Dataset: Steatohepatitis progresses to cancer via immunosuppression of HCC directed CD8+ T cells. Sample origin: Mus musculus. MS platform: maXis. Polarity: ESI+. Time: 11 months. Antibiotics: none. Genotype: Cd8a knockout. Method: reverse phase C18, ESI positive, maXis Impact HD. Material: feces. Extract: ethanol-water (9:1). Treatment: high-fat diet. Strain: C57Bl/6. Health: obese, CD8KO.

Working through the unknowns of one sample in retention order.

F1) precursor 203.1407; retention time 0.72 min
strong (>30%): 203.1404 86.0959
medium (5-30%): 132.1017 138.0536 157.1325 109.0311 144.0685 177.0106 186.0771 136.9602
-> C9H19N2O3+; most likely C9H18N2O3 as [M+H]+. No structure assigned. Class: Carboxylic acids and derivatives. (p = 0.83).
Fragment ions: m/z 203.1404 precursor; m/z 132.1017 C6H14NO2+; m/z 86.0959 C5H12N+
Chance of each structure for C9H18N2O3 [M+H]+: Ala-Ile, CCC(C)C(NC(=O)C(C)N)C(=O)O (0.14); Ala-Leu, CC(C)CC(NC(=O)C(C)N)C(=O)O (0.08); none of these (0.78)

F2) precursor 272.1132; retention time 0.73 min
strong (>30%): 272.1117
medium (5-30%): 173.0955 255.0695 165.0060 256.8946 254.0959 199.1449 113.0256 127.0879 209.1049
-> Tentative composition C10H19NNaO6+. Another ion of the same compound would help confirm this.

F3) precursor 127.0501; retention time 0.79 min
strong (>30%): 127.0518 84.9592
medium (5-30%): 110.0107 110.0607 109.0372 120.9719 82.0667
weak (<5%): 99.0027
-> Composition C5H7N2O2+; not identified further. A better scan would help confirm this.

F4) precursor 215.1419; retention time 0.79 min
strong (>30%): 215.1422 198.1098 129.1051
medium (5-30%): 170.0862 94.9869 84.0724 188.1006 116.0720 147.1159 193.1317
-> Tentative composition C10H19N2O3+. A better scan would help confirm this. Much of the strong signal is not assigned to this ion.

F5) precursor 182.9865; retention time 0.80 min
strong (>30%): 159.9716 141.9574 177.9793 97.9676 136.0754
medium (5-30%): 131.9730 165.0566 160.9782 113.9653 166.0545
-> Reads as inorganic or metal-containing ion. (p = 0.80)

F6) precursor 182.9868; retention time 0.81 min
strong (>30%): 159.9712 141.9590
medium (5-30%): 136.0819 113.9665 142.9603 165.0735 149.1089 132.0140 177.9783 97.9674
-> Reads as inorganic or metal-containing ion. (p = 0.80)

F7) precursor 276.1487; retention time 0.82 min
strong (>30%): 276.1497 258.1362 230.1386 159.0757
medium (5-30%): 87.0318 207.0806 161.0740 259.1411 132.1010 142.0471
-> Not annotated.

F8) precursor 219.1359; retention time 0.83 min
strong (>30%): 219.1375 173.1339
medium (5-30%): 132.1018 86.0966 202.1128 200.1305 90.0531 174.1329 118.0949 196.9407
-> Tentative composition C9H19N2O4+.
